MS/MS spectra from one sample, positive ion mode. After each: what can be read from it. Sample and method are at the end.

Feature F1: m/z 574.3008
x = 437.2322 ab = 196 label = C27H33O5+
x = 417.2217 ab = 171
x = 391.2310 ab = 204 label = C19H35O8+
x = 357.2024 ab = 448 label = C22H29O4+
x = 315.1962 ab = 760 label = C20H27O3+
x = 313.2749 ab = 171 label = C22H35N+•
x = 313.1797 ab = 222 label = C20H25O3+
x = 298.1890 ab = 185
x = 297.1813 ab = 898
x = 287.2104 ab = 225
x = 279.1678 ab = 289
x = 270.1949 ab = 232
x = 269.1881 ab = 1000 label = C19H25O+
x = 257.1536 ab = 249 label = C17H21O2+
x = 252.1768 ab = 244
x = 251.1827 ab = 417
x = 241.1961 ab = 306
x = 229.1604 ab = 159
x = 227.1373 ab = 399
x = 211.1444 ab = 289
x = 203.1031 ab = 213
x = 199.1447 ab = 182
x = 193.1071 ab = 206 label = C8H17O5+
x = 163.1117 ab = 411 label = C11H15O+
x = 149.0916 ab = 191
x = 145.0997 ab = 310 label = C11H13+
x = 111.0808 ab = 160 label = C7H11O+
x = 105.0339 ab = 841 label = C7H5O+
ID: Tentative composition C31H44NO9+. Confidence 0.55. tR 2.6 min.

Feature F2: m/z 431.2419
x = 431.2411 ab = 1000 label = C25H35O6+ precursor
x = 415.3015 ab = 73
x = 413.2980 ab = 135
x = 379.2610 ab = 79
x = 314.1842 ab = 78
x = 313.1779 ab = 988 label = C20H25O3+
x = 295.1635 ab = 311
x = 277.1592 ab = 128
x = 267.1749 ab = 130 label = C19H23O+
x = 253.1591 ab = 63 label = C18H21O+
x = 253.1204 ab = 89 label = C17H17O2+
x = 251.1413 ab = 200 label = C18H19O+
x = 249.1638 ab = 89 label = C19H21+
x = 217.0855 ab = 61 label = C13H13O3+
x = 211.1161 ab = 65 label = C8H19O6+
x = 207.1285 ab = 104
x = 199.1219 ab = 76
x = 195.1065 ab = 84
x = 193.0916 ab = 115
x = 184.0759 ab = 73
x = 183.1124 ab = 80
x = 163.1449 ab = 66
x = 163.1111 ab = 65 label = C11H15O+
x = 159.0791 ab = 120 label = C11H11O+
x = 157.1004 ab = 95 label = C12H13+
x = 147.1116 ab = 117
x = 139.1020 ab = 63
x = 137.0912 ab = 94
ID: Tentative composition C25H35O6+. Confidence 0.88. tR 3.4 min.

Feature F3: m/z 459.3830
x = 459.3814 ab = 467 label = C30H51O3+ precursor
x = 442.3765 ab = 266
x = 441.3704 ab = 1000 label = C30H49O2+ (loss of H2O)
x = 423.3607 ab = 201 label = C30H47O+ (loss of 2 H2O)
x = 401.3379 ab = 93 label = C27H45O2+ (loss of C3H6O)
x = 383.3304 ab = 358 label = C27H43O+ (loss of C3H8O2)
x = 365.3198 ab = 116 label = C27H41+ (loss of C3H10O3)
x = 363.3084 ab = 415
x = 251.1980 ab = 119
x = 233.1880 ab = 84 label = C16H25O+
x = 217.1935 ab = 129 label = C16H25+
x = 215.1782 ab = 88 label = C16H23+
x = 207.1732 ab = 182 label = C14H23O+
x = 203.1806 ab = 77
x = 193.1525 ab = 84
x = 192.1846 ab = 101
x = 191.1785 ab = 593 label = C14H23+
x = 189.1647 ab = 219
x = 175.1473 ab = 103 label = C13H19+
x = 173.1293 ab = 95
x = 163.1468 ab = 168 label = C12H19+
x = 161.1340 ab = 151
x = 159.1153 ab = 70 label = C12H15+
x = 149.1323 ab = 116 label = C11H17+
x = 135.1166 ab = 120 label = C10H15+
x = 121.1006 ab = 101
x = 109.1015 ab = 128 label = C8H13+
x = 107.0854 ab = 74 label = C8H11+
ID: Ion C30H51O3+, likely [M+H]+ of C30H50O3; structure open. Confidence 0.83. tR 3.6 min.

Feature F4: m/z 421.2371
x = 421.2351 ab = 66 label = C27H33O4+ precursor
x = 300.2007 ab = 179
x = 299.1985 ab = 1000 label = C20H27O2+
x = 282.1912 ab = 74
x = 281.1886 ab = 742 label = C20H25O+
x = 271.2059 ab = 128 label = C19H27O+
x = 255.1711 ab = 131
x = 253.1909 ab = 52
x = 243.1400 ab = 77
x = 241.1637 ab = 121
x = 239.1407 ab = 202 label = C17H19O+
x = 225.1254 ab = 113 label = C16H17O+
x = 224.1339 ab = 47
x = 217.1198 ab = 72
x = 215.1401 ab = 96
x = 213.1273 ab = 159 label = C15H17O+
x = 211.1084 ab = 80
x = 201.1211 ab = 128
x = 189.1267 ab = 48 label = C13H17O+
x = 187.1133 ab = 66
x = 173.0945 ab = 135 label = C12H13O+
x = 161.1333 ab = 48
x = 161.0962 ab = 149 label = C11H13O+
x = 139.1157 ab = 59
x = 123.1138 ab = 47
x = 121.0997 ab = 96
x = 111.0800 ab = 45 label = C7H11O+
x = 105.0333 ab = 117 label = C7H5O+
ID: Ion C27H33O4+, likely [M+H]+ of C27H32O4; structure open. Confidence 0.83. tR 4.6 min.

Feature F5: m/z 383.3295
x = 383.3295 ab = 1000 label = C27H43O+ precursor
x = 365.3188 ab = 318 label = C27H41+ (loss of H2O)
x = 229.1930 ab = 55 label = C17H25+
x = 217.1940 ab = 118 label = C16H25+
x = 207.1721 ab = 137
x = 205.1943 ab = 64 label = C15H25+
x = 203.1782 ab = 180 label = C15H23+
x = 201.1652 ab = 94
x = 193.1572 ab = 66 label = C13H21O+
x = 191.1786 ab = 275 label = C14H23+
x = 189.1642 ab = 159 label = C14H21+
x = 177.1633 ab = 114 label = C13H21+
x = 175.1488 ab = 351
x = 173.1313 ab = 102 label = C13H17+
x = 163.1475 ab = 263 label = C12H19+
x = 161.1317 ab = 125 label = C12H17+
x = 159.1179 ab = 105
x = 149.1312 ab = 175 label = C11H17+
x = 147.1161 ab = 94 label = C11H15+
x = 137.1322 ab = 50 label = C10H17+
x = 135.1188 ab = 83
x = 133.1010 ab = 95
x = 123.1159 ab = 57 label = C9H15+
x = 119.0844 ab = 87 label = C9H11+
x = 109.0991 ab = 57
x = 107.0838 ab = 56
x = 105.0695 ab = 64 label = C8H9+
x = 81.0702 ab = 76 label = C6H9+
ID: The ion is C27H43O+. Confidence 0.99. tR 3.4 min.

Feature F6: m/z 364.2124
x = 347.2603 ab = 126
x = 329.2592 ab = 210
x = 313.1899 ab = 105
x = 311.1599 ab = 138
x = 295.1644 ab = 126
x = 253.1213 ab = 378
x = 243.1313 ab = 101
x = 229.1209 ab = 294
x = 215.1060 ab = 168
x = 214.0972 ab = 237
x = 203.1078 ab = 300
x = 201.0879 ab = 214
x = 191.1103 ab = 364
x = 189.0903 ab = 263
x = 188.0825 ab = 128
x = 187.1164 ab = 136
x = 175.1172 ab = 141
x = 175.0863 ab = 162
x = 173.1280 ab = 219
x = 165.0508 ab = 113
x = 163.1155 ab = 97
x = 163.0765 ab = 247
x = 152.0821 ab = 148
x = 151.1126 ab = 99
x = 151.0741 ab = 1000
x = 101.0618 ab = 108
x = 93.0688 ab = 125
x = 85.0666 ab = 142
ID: Tentative composition C20H30NO5+. tR 2.8 min.

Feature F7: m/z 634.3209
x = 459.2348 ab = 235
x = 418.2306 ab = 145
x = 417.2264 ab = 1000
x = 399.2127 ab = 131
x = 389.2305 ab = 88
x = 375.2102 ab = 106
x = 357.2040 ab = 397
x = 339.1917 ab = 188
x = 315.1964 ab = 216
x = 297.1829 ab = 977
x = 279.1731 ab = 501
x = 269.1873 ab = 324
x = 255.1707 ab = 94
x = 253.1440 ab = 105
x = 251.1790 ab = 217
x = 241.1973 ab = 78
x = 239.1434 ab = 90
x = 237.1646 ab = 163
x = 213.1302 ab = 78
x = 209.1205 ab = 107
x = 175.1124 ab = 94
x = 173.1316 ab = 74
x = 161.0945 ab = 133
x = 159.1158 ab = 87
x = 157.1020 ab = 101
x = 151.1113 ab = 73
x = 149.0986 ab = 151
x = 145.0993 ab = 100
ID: By mass alone: 173.1316 C13H17+, 159.1158 C12H15+. tR 2.6 min.

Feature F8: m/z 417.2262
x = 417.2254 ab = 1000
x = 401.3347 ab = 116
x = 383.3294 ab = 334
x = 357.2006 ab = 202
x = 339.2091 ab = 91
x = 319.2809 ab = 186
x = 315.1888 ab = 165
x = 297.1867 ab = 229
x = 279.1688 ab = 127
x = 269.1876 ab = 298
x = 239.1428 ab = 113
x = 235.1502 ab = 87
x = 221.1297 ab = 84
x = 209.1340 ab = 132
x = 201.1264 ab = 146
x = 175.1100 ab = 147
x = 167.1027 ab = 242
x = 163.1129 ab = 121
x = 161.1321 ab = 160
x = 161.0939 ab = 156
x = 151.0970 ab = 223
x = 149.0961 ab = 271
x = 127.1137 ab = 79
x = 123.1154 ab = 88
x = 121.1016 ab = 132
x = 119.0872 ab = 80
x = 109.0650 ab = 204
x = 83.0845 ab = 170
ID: Tentative composition C24H33O6+. tR 3.5 min.

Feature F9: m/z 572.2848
x = 513.3578 ab = 68
x = 435.2152 ab = 137 label = C27H31O5+
x = 413.1554 ab = 117 label = C23H25O7+
x = 389.2144 ab = 163 label = C19H33O8+
x = 373.1928 ab = 93
x = 371.1479 ab = 257 label = C21H23O6+
x = 355.1966 ab = 71 label = C15H31O9+
x = 325.1445 ab = 107
x = 313.1738 ab = 407
x = 295.1698 ab = 132 label = C20H23O2+
x = 285.1806 ab = 263
x = 277.1543 ab = 92
x = 268.1781 ab = 119
x = 267.1729 ab = 1000 label = C19H23O+
x = 239.1732 ab = 308
x = 225.1333 ab = 98 label = C9H21O6+
x = 219.1340 ab = 68
x = 211.1463 ab = 181 label = C16H19+
x = 211.1221 ab = 80
x = 203.1043 ab = 533
x = 189.0902 ab = 443 label = C12H13O2+
x = 179.1044 ab = 130
x = 163.1146 ab = 104
x = 161.1283 ab = 67
x = 161.0977 ab = 143
x = 123.0792 ab = 91 label = C8H11O+
x = 119.0839 ab = 95
x = 105.0335 ab = 335 label = C7H5O+
ID: The ion is C31H42NO9+. This scan alone may not settle the call. Confidence 0.94. tR 3.9 min.

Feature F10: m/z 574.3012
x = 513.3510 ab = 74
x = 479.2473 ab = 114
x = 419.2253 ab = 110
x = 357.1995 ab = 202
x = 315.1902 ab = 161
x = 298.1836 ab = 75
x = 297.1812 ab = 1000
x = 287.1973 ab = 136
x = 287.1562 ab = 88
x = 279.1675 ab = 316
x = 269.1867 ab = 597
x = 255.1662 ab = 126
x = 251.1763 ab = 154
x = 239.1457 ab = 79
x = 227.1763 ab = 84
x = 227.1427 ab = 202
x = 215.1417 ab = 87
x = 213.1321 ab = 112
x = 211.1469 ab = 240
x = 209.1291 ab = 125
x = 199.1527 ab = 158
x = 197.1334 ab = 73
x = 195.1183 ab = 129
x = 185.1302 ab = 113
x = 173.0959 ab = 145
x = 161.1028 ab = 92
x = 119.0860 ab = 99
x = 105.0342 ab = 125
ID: Tentative composition C31H44NO9+. This scan alone may not settle the call. Much of the strong signal is not assigned to this ion. tR 3.4 min.

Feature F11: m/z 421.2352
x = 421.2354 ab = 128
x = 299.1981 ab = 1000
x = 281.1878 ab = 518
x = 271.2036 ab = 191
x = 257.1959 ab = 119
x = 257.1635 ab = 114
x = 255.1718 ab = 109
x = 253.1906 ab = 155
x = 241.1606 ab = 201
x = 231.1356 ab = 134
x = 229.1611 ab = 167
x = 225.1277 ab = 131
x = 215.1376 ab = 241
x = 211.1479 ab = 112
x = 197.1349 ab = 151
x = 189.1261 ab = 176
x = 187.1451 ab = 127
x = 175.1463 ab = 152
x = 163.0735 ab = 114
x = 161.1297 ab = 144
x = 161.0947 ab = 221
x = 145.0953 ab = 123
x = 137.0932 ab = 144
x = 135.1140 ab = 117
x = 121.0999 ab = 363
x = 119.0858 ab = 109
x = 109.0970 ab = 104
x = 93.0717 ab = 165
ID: By mass alone: 119.0858 C9H11+. tR 2.8 min.

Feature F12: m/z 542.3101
x = 507.2732 ab = 63 label = C31H39O6+ (loss of H2O + NH3)
x = 360.2193 ab = 64
x = 359.2227 ab = 405
x = 331.2212 ab = 54
x = 318.2119 ab = 32
x = 317.2065 ab = 91
x = 314.1790 ab = 33
x = 313.1791 ab = 324 label = C20H25O3+
x = 300.2013 ab = 146
x = 299.2462 ab = 42
x = 299.1998 ab = 1000 label = C20H27O2+
x = 296.1734 ab = 40
x = 295.1696 ab = 103 label = C20H23O2+
x = 281.1922 ab = 194
x = 271.2029 ab = 106 label = C19H27O+
x = 267.1693 ab = 42
x = 253.1953 ab = 121 label = C19H25+
x = 243.1418 ab = 53
x = 241.1559 ab = 33
x = 215.1448 ab = 31
x = 209.1317 ab = 32
x = 199.1495 ab = 33
x = 195.0607 ab = 31
x = 163.1518 ab = 61
x = 135.1185 ab = 30
x = 131.0470 ab = 36
x = 121.0976 ab = 30
x = 109.1010 ab = 41 label = C8H13+
ID: Tentative composition C31H44NO7+. Confidence 0.79. tR 3.7 min.

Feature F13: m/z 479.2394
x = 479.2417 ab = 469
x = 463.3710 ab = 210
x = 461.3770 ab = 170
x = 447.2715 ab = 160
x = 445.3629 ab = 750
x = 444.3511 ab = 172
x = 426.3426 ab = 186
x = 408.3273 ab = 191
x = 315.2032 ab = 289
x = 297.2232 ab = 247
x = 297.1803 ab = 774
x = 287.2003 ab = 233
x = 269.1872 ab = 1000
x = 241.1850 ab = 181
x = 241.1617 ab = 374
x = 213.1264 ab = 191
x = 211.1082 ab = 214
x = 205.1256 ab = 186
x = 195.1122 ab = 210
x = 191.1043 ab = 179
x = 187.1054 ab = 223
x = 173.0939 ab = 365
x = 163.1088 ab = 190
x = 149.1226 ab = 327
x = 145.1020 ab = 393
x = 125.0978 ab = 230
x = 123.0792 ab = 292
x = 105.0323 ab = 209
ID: The ion is C29H35O6+. This scan alone may not settle the call. Much of the strong signal is not assigned to this ion. tR 3.8 min.

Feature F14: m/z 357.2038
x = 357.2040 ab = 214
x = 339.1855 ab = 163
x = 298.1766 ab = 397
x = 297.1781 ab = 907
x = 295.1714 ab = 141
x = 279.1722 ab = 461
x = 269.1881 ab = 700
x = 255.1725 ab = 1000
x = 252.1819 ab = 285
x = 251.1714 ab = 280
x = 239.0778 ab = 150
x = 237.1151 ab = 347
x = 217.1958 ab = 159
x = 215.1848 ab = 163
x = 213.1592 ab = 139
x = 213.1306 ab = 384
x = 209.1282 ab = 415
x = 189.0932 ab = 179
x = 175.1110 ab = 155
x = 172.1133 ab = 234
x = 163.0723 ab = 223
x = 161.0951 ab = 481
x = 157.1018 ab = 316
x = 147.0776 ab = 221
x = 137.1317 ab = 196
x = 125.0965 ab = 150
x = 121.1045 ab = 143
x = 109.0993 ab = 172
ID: By mass alone: 137.1317 C10H17+, 125.0965 C8H13O+. tR 4.0 min.

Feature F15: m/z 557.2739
x = 557.2682 ab = 177 label = C31H41O9+ precursor
x = 498.3610 ab = 63
x = 479.2426 ab = 86 label = C29H35O6+ (loss of C2H6O3)
x = 438.2320 ab = 99
x = 437.2322 ab = 243 label = C27H33O5+
x = 420.2295 ab = 67
x = 419.2204 ab = 322 label = C27H31O4+
x = 417.2238 ab = 63 label = C24H33O6+
x = 375.2153 ab = 300 label = C22H31O5+
x = 359.2082 ab = 72
x = 357.2087 ab = 94 label = C15H33O9+
x = 353.2704 ab = 63
x = 316.2022 ab = 115 label = C20H28O3+•
x = 315.1939 ab = 1000 label = C20H27O3+
x = 299.1937 ab = 62
x = 298.1875 ab = 95
x = 297.1817 ab = 725
x = 287.1978 ab = 265 label = C19H27O2+
x = 279.1745 ab = 99 label = C20H23O+
x = 269.1900 ab = 89 label = C19H25O+
x = 261.2209 ab = 76 label = C18H29O+
x = 239.1415 ab = 87 label = C17H19O+
x = 237.1556 ab = 82
x = 191.1061 ab = 64 label = C12H15O2+
x = 174.1355 ab = 61
x = 157.1018 ab = 57
x = 121.1050 ab = 59
x = 105.0340 ab = 168 label = C7H5O+
ID: Ion C31H41O9+, likely [M+H]+ of C31H40O9; structure open. Confidence 0.83. tR 4.0 min.

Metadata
Source given for the study: eudicotyledons
Mass spectrometer: Maxis II q-TOF
Preparation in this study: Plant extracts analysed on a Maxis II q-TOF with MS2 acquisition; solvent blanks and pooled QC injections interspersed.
Study: Various plant parts
Repository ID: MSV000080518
